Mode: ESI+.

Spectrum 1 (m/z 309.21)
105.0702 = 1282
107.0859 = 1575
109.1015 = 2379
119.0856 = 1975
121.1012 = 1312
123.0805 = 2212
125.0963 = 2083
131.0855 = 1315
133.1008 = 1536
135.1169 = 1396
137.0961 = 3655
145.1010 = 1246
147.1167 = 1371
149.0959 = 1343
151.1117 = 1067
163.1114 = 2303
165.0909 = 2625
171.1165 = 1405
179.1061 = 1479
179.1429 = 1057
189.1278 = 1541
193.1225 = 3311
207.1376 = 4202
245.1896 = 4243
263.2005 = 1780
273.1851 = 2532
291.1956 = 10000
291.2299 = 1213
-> By mass alone: 147.1167 C11H15+, 145.1010 C11H13+, 135.1169 C10H15+, 133.1008 C10H13+, 131.0855 C10H11+, 121.1012 C9H13+, 119.0856 C9H11+, 109.1015 C8H13+, 107.0859 C8H11+, 105.0702 C8H9+. Eluted at 4.8 min.

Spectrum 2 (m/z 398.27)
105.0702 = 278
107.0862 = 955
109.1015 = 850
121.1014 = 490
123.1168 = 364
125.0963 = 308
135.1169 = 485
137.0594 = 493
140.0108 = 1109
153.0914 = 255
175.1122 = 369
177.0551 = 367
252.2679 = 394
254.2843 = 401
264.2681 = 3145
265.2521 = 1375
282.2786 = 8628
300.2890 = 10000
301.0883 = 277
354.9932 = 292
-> By mass alone: 109.1015 C8H13+, 107.0862 C8H11+. Eluted at 4.7 min.

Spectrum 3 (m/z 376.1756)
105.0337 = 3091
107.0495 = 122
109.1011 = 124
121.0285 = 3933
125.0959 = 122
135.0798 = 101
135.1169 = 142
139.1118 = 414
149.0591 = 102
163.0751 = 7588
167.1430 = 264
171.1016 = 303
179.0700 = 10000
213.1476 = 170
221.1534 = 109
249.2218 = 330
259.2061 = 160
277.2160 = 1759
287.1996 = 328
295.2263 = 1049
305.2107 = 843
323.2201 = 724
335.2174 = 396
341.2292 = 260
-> No annotation. Eluted at 4.7 min.

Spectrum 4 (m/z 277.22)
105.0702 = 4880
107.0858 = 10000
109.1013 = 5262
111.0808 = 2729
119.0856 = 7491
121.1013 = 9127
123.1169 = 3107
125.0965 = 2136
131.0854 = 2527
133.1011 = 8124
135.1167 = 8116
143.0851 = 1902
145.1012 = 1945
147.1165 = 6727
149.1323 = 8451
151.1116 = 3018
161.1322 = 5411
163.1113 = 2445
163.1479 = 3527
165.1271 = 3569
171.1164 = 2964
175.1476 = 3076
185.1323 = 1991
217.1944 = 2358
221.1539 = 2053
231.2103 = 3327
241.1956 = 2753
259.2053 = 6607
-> Unknown. Eluted at 4.8 min.

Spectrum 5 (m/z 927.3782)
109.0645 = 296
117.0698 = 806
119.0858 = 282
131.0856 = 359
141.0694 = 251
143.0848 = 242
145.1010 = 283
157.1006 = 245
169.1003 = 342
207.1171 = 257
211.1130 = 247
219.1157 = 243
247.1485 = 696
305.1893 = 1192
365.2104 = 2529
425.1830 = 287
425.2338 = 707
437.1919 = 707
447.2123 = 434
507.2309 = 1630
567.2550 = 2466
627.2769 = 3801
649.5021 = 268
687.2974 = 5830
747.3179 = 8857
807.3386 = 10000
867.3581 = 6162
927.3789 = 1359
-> By mass alone: 117.0698 C9H9+. Eluted at 4.7 min.

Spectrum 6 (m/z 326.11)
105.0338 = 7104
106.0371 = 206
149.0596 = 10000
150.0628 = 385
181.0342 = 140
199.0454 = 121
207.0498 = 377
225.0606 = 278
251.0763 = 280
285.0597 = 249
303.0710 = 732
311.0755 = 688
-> No confident match or formula. Eluted at 4.8 min.

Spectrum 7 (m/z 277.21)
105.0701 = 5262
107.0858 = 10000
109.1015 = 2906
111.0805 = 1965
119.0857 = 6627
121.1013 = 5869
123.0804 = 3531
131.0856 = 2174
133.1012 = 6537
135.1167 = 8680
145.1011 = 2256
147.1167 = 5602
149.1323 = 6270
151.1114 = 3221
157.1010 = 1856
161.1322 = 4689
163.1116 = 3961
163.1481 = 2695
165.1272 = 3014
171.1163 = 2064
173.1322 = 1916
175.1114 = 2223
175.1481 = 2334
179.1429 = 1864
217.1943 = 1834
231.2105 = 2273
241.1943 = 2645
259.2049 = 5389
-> Not annotated. Eluted at 4.8 min.

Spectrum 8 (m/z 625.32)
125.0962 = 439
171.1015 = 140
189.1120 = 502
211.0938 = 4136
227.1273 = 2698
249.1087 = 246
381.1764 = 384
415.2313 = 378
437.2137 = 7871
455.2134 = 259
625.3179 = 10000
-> By mass alone: 125.0962 C8H13O+. Eluted at 4.8 min.

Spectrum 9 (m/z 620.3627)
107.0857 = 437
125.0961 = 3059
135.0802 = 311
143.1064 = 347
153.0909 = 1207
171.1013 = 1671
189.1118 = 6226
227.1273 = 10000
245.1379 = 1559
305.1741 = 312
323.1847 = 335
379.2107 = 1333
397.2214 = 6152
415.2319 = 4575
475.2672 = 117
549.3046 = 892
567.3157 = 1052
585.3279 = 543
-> By mass alone: 125.0961 C8H13O+. Eluted at 4.8 min.

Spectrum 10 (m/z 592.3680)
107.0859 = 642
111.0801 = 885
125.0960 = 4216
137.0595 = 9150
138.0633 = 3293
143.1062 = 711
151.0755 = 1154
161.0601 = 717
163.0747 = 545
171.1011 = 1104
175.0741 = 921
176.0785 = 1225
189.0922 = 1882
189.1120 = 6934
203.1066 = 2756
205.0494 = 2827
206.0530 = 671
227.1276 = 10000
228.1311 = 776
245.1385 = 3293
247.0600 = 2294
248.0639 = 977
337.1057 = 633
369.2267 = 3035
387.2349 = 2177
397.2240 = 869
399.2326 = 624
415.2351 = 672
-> By mass alone: 125.0960 C8H13O+, 107.0859 C8H11+. Eluted at 4.8 min.

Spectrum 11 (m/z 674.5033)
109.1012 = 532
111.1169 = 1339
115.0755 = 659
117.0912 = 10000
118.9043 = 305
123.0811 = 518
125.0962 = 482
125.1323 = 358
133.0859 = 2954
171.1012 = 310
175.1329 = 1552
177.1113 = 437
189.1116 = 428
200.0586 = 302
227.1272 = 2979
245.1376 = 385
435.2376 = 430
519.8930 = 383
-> By mass alone: 133.0859 C6H13O3+, 117.0912 C6H13O2+, 115.0755 C6H11O2+, 111.1169 C8H15+, 109.1012 C8H13+. Commonly read as 133.0859 (polyethylene glycol unit), though other structures fit. Eluted at 4.7 min.

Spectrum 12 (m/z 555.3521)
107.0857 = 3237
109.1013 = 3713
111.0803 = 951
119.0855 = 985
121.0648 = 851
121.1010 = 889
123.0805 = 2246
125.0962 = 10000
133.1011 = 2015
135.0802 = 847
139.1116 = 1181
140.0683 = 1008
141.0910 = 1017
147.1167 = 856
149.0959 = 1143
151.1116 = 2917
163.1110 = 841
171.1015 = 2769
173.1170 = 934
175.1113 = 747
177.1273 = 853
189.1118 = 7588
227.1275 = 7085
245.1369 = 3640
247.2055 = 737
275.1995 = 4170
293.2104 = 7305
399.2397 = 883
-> By mass alone: 173.1170 C9H17O3+, 171.1015 C9H15O3+, 151.1116 C10H15O+, 149.0959 C10H13O+, 147.1167 C11H15+, 141.0910 C8H13O2+, 139.1116 C9H15O+, 135.0802 C9H11O+, 133.1011 C10H13+, 125.0962 C8H13O+, 123.0805 C8H11O+, 121.1010 C9H13+, 121.0648 C8H9O+, 119.0855 C9H11+, 111.0803 C7H11O+, 109.1013 C8H13+, 107.0857 C8H11+. Eluted at 4.7 min.

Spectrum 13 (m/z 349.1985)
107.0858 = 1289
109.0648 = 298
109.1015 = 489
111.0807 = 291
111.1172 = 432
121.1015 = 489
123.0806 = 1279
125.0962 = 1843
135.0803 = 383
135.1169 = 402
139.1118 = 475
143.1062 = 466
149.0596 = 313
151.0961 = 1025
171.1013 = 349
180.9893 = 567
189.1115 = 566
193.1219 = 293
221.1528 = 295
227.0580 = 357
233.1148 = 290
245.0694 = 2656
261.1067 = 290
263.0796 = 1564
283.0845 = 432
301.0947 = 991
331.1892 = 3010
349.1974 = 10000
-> By mass alone: 139.1118 C9H15O+, 135.1169 C10H15+, 135.0803 C9H11O+, 125.0962 C8H13O+, 123.0806 C8H11O+, 121.1015 C9H13+, 111.1172 C8H15+, 111.0807 C7H11O+, 109.1015 C8H13+, 109.0648 C7H9O+, 107.0858 C8H11+. Eluted at 4.7 min.

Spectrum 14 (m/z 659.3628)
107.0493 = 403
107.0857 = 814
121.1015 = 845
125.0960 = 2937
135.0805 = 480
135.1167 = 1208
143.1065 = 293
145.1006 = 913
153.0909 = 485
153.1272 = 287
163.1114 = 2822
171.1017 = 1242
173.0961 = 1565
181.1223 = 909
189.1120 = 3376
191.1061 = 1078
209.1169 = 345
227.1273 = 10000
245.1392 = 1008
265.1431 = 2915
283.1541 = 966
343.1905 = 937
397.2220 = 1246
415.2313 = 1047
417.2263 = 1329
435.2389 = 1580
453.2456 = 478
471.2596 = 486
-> By mass alone: 171.1017 C9H15O3+, 145.1006 C11H13+, 135.1167 C10H15+, 125.0960 C8H13O+, 121.1015 C9H13+, 107.0857 C8H11+. Eluted at 4.7 min.

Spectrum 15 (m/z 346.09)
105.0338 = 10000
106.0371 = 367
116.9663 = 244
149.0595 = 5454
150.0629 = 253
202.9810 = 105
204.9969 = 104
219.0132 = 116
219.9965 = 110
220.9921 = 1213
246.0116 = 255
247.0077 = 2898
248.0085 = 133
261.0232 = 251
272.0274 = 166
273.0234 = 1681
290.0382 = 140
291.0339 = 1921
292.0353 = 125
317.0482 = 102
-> Unassigned. Eluted at 4.8 min.

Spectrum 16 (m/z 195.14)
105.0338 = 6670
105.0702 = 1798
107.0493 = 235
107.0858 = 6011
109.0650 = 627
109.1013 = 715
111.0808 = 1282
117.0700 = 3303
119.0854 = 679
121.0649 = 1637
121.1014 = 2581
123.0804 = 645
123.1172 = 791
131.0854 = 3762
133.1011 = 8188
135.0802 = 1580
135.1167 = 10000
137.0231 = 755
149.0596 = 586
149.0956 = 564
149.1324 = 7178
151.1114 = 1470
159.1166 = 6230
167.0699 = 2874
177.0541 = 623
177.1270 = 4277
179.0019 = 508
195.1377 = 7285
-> By mass alone: 123.1172 C9H15+, 121.1014 C9H13+, 121.0649 C8H9O+, 111.0808 C7H11O+, 109.1013 C8H13+, 109.0650 C7H9O+, 107.0858 C8H11+, 105.0702 C8H9+. Eluted at 4.8 min.

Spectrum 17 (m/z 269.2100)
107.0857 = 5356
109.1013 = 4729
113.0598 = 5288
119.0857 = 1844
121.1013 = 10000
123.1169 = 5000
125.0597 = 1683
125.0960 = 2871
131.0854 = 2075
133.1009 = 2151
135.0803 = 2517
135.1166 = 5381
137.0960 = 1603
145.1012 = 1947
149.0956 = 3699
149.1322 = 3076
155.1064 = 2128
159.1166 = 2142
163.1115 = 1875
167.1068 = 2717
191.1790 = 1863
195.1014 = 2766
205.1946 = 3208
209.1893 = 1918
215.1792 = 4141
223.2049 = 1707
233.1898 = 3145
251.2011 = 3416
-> By mass alone: 155.1064 C9H15O2+, 149.1322 C11H17+, 137.0960 C9H13O+, 135.1166 C10H15+, 125.0960 C8H13O+, 125.0597 C7H9O2+, 123.1169 C9H15+, 121.1013 C9H13+, 113.0598 C6H9O2+, 109.1013 C8H13+, 107.0857 C8H11+. Eluted at 4.7 min.

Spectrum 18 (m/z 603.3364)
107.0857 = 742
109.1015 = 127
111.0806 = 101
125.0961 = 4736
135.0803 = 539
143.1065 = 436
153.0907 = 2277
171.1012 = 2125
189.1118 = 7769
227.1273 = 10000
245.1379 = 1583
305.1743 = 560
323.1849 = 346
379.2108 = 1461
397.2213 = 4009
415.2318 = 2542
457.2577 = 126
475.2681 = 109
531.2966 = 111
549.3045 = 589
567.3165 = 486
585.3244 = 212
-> By mass alone: 135.0803 C9H11O+, 125.0961 C8H13O+, 107.0857 C8H11+. Eluted at 4.8 min.

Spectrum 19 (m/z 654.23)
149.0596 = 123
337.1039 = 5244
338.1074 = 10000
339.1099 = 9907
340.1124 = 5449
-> Unknown. Eluted at 4.8 min.

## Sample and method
The study covers: Homo sapiens, Felis catus
Mass spectrometer: qExactive
Extract: 70% methanol swab extract
Method: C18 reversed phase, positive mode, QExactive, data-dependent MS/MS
Dataset: Fermentation Festival Samples GNPS
Repository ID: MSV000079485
